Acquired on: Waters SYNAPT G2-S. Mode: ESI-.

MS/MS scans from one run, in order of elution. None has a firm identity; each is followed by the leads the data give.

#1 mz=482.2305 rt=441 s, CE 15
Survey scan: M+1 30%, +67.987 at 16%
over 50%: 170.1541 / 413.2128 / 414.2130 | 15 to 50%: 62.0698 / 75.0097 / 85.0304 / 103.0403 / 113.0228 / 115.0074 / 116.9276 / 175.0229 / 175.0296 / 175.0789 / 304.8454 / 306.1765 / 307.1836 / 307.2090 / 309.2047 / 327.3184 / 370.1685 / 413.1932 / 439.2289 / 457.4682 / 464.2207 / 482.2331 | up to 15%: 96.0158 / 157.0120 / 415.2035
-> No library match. Ranked ion formulas (unconfirmed): C26H32N3O6- 0.39. Losses from the precursor: H2O to 464.2207.

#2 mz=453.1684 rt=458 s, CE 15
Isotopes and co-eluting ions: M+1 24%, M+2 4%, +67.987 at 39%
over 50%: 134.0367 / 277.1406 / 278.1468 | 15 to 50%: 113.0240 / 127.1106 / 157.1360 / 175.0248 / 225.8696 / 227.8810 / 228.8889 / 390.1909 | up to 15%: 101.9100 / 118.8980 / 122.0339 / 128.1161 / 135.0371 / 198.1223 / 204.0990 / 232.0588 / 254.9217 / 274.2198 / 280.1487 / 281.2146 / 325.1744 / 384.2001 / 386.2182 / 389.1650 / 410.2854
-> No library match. Formula: undetermined.

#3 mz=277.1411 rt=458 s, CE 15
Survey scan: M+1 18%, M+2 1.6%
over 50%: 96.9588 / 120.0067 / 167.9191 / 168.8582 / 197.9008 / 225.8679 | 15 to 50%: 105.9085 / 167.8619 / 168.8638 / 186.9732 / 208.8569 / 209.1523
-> Tentative composition C14H22NaO4-. Another ion of the same compound would help confirm this. Much of the strong signal is not assigned to this ion.

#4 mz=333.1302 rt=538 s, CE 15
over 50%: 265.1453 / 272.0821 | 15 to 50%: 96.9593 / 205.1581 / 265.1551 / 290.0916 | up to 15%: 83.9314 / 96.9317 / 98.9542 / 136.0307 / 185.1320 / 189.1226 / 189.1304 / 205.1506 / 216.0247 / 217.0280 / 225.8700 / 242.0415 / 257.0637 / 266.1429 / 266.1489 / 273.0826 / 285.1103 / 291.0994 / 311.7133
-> Tentative composition C16H26ClO3S-. Another ion of the same compound would help confirm this. Much of the strong signal is not assigned to this ion. The spectrum may be mixed.
